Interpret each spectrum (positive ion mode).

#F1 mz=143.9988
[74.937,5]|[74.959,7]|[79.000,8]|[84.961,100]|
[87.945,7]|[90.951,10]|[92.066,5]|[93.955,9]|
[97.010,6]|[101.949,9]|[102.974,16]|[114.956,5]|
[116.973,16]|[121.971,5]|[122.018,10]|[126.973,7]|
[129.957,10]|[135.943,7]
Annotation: Reads as inorganic or metal-containing ion. A better scan would help confirm this. RT = 9.4 min

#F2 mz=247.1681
[83.062,13]|[84.065,2]|[107.061,6] (C6H7N2+)|[109.078,2]|
[124.089,100] (C6H10N3+)|[125.093,4]|[135.077,3]|[148.088,24] (C8H10N3+)|
[149.096,3]|[164.104,2]|[165.121,5]|[166.106,2]|
[206.144,4]|[247.170,8]
Annotation: Ion formula probably C12H19N6+. RT = 8.8 min

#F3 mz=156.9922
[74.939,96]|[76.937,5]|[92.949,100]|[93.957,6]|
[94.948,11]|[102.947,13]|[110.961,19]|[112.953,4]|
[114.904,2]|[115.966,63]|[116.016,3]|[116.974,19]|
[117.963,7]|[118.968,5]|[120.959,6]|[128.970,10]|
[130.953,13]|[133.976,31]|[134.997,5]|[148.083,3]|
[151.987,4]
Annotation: Reads as inorganic or metal-containing ion. RT = 8.9 min

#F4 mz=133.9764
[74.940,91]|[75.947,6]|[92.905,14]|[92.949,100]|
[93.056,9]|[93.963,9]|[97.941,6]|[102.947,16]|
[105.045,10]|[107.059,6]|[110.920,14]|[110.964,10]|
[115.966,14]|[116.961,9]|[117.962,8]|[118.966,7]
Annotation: Reads as inorganic or metal-containing ion. RT = 8.9 min

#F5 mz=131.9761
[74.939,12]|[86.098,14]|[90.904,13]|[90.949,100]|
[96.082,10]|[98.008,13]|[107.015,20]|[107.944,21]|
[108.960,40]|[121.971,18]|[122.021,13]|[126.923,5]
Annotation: Reads as inorganic or metal-containing ion. RT = 9.4 min

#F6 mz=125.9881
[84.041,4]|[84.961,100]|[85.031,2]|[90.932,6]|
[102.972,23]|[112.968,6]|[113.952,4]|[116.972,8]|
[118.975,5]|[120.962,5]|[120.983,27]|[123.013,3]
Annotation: Reads as inorganic or metal-containing ion. RT = 9.2 min

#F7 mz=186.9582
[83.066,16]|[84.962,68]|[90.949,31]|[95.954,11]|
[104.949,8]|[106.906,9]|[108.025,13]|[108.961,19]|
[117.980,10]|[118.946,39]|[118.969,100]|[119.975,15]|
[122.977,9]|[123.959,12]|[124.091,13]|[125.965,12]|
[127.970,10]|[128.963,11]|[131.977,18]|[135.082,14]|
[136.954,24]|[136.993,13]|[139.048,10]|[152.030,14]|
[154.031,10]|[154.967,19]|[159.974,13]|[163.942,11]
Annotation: Reads as inorganic or metal-containing ion. A better scan would help confirm this. RT = 9.2 min

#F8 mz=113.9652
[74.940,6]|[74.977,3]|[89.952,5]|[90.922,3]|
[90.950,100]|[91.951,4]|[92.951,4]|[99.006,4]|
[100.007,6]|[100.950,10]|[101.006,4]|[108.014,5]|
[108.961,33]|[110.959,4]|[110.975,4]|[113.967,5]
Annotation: Reads as iron adduct ion (FeC2H4NO+). RT = 9.2 min

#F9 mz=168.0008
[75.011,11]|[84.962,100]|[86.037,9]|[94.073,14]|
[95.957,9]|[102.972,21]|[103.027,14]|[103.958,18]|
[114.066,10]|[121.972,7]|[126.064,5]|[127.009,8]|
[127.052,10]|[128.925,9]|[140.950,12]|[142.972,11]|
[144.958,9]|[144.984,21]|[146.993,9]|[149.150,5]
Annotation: Reads as inorganic or metal-containing ion. A better scan would help confirm this. RT = 9.1 min

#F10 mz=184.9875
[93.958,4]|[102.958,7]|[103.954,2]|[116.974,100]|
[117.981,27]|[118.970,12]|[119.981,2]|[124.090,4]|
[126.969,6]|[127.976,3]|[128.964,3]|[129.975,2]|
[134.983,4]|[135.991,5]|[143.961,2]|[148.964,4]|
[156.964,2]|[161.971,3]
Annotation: Reads as inorganic or metal-containing ion. RT = 8.9 min

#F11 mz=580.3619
[86.098,31] (C5H12N+)|[87.102,5]|[125.002,42] (C2H6O4P+)|[127.002,2]|
[184.075,100]|[185.079,9]|[412.212,2]|[580.358,10] (precursor)
Annotation: Likely formula C28H54NO9P ([M+H]+, ion C28H55NO9P+). RT = 8.8 min

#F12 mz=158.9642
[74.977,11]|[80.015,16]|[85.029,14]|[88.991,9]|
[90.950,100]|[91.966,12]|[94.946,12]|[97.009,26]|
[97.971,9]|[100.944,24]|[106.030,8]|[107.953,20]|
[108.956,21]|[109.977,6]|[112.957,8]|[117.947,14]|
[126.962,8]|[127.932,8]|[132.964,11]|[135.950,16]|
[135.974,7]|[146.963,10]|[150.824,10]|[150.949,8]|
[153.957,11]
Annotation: Reads as inorganic or metal-containing ion. A better scan would help confirm this. RT = 9.3 min

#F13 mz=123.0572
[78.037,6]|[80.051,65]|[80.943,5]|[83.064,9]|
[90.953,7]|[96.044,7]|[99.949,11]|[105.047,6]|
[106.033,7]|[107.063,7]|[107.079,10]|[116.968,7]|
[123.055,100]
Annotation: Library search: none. No formula scored well. Losses from the precursor: HNCO to 80.051. RT = 9.1 min

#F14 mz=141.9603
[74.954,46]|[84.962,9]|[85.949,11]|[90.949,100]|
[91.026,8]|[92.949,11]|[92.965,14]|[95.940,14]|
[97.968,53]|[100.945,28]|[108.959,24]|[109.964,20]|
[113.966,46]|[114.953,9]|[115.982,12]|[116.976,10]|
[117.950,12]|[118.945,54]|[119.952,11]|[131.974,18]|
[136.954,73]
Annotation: Reads as inorganic or metal-containing ion. RT = 9.4 min

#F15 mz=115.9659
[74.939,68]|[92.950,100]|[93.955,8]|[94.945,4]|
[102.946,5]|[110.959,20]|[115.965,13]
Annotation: Reads as inorganic or metal-containing ion. RT = 8.8 min

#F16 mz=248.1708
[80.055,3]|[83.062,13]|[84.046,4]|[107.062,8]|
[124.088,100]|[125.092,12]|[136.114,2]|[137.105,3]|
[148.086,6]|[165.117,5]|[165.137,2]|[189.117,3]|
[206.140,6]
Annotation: Composition C12H19N6+; not identified further. The selected precursor is its M+1 isotope peak. RT = 8.7 min

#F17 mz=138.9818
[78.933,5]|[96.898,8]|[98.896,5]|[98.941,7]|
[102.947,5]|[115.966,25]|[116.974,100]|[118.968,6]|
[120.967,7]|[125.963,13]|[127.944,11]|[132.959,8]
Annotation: Reads as inorganic or metal-containing ion. RT = 8.9 min

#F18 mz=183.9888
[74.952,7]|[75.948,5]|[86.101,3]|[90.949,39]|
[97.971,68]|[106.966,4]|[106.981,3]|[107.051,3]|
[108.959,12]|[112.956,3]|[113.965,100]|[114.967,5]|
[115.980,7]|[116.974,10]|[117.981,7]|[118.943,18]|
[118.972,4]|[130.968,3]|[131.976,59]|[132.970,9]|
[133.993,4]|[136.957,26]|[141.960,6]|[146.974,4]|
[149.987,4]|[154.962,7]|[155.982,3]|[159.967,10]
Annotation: Reads as inorganic or metal-containing ion. RT = 9.5 min

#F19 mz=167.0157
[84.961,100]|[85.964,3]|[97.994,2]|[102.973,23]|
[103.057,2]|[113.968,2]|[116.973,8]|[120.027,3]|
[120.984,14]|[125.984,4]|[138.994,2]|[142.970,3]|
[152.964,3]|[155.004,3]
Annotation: Reads as inorganic or metal-containing ion. RT = 9.1 min

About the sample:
Mass spectrometer: maXis
Run details: run type: blank
Data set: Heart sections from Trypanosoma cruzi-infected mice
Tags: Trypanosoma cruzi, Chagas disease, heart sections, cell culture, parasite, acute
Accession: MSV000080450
